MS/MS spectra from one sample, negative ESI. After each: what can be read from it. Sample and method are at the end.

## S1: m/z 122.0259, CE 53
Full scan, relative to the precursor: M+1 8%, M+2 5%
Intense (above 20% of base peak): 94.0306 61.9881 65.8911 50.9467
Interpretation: Reads as inorganic or metal-containing ion. Elutes at 26.1 min.

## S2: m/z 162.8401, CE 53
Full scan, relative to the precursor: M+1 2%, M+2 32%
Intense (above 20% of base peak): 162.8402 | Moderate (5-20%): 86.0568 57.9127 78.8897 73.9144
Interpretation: Reads as inorganic or metal-containing ion. Elutes at 26.1 min.

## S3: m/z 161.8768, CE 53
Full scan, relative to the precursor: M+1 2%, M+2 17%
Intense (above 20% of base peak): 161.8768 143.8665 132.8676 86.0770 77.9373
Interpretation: Reads as inorganic or metal-containing ion. Elutes at 26.6 min.

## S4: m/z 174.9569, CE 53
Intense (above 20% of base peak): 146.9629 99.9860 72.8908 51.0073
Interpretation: Reads as inorganic or metal-containing ion. Elutes at 25.9 min.

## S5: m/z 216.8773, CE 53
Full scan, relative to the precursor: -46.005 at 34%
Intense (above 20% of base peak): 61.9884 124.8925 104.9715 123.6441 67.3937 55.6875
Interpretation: Reads as inorganic or metal-containing ion. This scan alone may not settle the call. Elutes at 27.2 min.

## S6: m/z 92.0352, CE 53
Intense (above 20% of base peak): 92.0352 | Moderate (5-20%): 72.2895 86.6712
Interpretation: Best ion formula, uncertain: C2H6NO3-. This scan alone may not settle the call. Elutes at 27.3 min.

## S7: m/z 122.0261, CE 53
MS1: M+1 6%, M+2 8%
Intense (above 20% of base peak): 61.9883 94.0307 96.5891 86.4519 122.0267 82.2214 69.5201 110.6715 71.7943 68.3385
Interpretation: Reads as inorganic or metal-containing ion. This scan alone may not settle the call. Elutes at 26.5 min.

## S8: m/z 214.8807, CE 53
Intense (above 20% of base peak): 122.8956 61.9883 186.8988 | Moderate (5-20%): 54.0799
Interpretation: Reads as inorganic or metal-containing ion. Elutes at 27.0 min.

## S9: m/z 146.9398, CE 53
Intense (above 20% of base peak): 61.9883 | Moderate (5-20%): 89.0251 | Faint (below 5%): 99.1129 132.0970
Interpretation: Reads as inorganic or metal-containing ion. This scan alone may not settle the call. The spectrum may be mixed. Elutes at 26.5 min.

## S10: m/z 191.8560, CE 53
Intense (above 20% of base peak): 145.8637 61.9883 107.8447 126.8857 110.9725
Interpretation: Reads as inorganic or metal-containing ion. Elutes at 26.6 min.

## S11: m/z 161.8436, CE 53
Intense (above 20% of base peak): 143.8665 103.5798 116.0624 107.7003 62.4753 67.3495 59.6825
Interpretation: Reads as inorganic or metal-containing ion. This scan alone may not settle the call. The spectrum may be mixed. Elutes at 26.9 min.

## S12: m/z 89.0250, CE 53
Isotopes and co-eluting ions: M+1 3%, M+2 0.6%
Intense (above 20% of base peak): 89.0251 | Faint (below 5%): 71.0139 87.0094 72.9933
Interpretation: Likely formula C3H6O3 ([M-H]-, ion C3H5O3-). Elutes at 26.4 min.
Structure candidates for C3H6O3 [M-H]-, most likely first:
0.17 Lactic acid, CC(O)C(=O)O
0.08 1,1-dihydroxypropan-2-one, CC(=O)C(O)O
0.06 Dihydroxyacetone, O=C(CO)CO
0.05 prop-2-ene-1,1,2-triol, C=C(O)C(O)O
0.04 3,3-dihydroxypropanal, O=CCC(O)O
0.60 other
Peaks:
m/z 89.0251 precursor
m/z 72.9933 C2HO3- loss of CH4
m/z 71.0139 C3H3O2- loss of H2O

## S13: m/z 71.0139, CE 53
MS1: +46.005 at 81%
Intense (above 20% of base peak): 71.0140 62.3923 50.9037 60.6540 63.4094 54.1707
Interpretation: Best ion formula, uncertain: C3H3O2-. Another ion of the same compound would help confirm this. Some main peaks are unassigned, so the spectrum may be mixed. Elutes at 27.1 min.

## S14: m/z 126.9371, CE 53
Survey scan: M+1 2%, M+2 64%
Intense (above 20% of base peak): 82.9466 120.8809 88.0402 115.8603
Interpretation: Reads as inorganic or metal-containing ion. Elutes at 25.8 min.

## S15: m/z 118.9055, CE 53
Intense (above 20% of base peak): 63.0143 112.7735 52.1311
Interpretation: Reads as inorganic or metal-containing ion. This scan alone may not settle the call. Elutes at 26.7 min.

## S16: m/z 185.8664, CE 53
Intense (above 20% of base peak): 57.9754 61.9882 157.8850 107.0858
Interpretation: Reads as inorganic or metal-containing ion. This scan alone may not settle the call. Elutes at 26.9 min.

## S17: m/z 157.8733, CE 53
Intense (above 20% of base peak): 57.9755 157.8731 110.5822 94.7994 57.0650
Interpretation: Reads as inorganic or metal-containing ion. This scan alone may not settle the call. Elutes at 26.5 min.

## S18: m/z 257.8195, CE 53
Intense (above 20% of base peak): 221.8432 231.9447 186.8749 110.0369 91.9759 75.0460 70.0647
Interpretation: Reads as inorganic or metal-containing ion. Elutes at 27.0 min.

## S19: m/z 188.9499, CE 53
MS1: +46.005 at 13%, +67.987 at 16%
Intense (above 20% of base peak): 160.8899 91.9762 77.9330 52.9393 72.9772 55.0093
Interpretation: Reads as inorganic or metal-containing ion. Elutes at 26.4 min.

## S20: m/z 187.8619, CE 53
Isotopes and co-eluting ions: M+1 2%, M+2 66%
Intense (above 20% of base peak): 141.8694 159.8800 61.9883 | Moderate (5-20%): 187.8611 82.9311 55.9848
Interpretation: Reads as inorganic or metal-containing ion. Elutes at 26.5 min.

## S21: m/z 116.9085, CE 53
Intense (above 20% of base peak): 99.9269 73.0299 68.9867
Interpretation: Reads as inorganic or metal-containing ion. This scan alone may not settle the call. The spectrum may be mixed. Elutes at 26.8 min.

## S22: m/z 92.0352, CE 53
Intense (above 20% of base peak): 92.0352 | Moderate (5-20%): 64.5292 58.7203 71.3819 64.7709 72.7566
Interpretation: Ion formula C2H6NO3-; adduct and structure open. This scan alone may not settle the call. Elutes at 26.5 min.

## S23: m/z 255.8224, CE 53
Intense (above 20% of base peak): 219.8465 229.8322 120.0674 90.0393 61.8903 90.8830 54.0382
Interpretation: Reads as inorganic or metal-containing ion. Elutes at 27.0 min.

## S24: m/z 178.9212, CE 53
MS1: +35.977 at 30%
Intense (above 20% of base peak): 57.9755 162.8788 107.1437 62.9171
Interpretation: Reads as inorganic or metal-containing ion. Elutes at 25.9 min.

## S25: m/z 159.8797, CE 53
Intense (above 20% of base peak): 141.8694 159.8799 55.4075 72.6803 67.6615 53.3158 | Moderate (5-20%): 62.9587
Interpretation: Reads as inorganic or metal-containing ion. This scan alone may not settle the call. Elutes at 26.6 min.

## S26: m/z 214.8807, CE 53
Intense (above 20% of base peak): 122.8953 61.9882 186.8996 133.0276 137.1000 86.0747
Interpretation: Reads as inorganic or metal-containing ion. This scan alone may not settle the call. Elutes at 26.6 min.

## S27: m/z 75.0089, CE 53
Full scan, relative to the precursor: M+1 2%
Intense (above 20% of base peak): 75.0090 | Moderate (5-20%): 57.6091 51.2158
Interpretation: Ion formula C2H3O3-; adduct and structure open. This scan alone may not settle the call. Elutes at 26.0 min.

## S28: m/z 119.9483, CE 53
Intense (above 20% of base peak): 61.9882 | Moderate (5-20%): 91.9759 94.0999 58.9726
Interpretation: Reads as inorganic or metal-containing ion. Elutes at 27.0 min.

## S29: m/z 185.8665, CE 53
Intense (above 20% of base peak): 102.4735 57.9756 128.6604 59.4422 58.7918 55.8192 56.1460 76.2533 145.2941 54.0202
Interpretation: Reads as inorganic or metal-containing ion. This scan alone may not settle the call. Elutes at 26.5 min.

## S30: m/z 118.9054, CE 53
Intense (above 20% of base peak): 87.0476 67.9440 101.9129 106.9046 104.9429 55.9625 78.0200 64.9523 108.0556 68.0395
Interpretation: Reads as inorganic or metal-containing ion. Elutes at 26.0 min.

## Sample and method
Sample origin: Rattus norvegicus
Instrument: Thermo Q Exactive Orbitrap
Study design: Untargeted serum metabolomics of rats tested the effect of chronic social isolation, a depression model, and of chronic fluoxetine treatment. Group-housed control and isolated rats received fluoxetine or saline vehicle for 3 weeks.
Material: serum
Treatment: vehicle (saline)
Time: 3 weeks treatment
Health: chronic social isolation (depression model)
Run details: group: Chronic social isolation
Dataset: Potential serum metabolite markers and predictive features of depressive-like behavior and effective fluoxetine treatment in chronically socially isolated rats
